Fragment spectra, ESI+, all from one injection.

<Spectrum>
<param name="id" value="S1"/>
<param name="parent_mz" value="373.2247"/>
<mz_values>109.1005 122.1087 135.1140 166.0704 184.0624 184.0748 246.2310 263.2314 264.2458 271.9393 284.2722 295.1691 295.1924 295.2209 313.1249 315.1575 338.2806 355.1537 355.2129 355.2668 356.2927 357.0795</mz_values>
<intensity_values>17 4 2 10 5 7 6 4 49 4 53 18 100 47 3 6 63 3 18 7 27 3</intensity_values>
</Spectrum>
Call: Mass differences fit H2O to 355.2129. Low-mass fragments fit 109.1005 C8H13+. No formula scored well. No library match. Eluted at 130 s.

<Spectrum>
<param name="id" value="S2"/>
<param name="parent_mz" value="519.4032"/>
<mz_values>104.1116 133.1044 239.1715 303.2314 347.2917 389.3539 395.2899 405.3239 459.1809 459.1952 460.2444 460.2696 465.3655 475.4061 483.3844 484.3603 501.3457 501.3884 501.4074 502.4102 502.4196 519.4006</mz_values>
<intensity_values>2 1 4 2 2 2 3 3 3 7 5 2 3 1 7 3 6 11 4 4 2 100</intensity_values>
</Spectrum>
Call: Tentative composition C32H55O5+. Eluted at 130 s.

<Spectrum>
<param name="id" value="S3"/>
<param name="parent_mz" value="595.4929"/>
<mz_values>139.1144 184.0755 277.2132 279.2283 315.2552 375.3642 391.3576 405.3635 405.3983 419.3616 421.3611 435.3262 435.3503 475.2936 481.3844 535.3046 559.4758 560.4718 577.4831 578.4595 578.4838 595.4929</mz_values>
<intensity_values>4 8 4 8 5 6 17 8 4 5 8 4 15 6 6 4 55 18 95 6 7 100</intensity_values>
<assignment>"" "" "" "" "" "C26H47O+" "C26H47O2+" "" "" "" "" "" "" "" "" "" "C36H63O4+ loss of 2 H2O" "" "C36H65O5+ loss of H2O" "" "" "C36H67O6+ (precursor)"</assignment>
</Spectrum>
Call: Tentative composition C36H67O6+. A better scan would help confirm this. Estimated probability 0.78. Eluted at 131 s.

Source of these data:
Organism: Homo sapiens
Study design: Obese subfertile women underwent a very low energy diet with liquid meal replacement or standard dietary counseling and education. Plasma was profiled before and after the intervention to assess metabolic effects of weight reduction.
Sample metadata: material: plasma
Title: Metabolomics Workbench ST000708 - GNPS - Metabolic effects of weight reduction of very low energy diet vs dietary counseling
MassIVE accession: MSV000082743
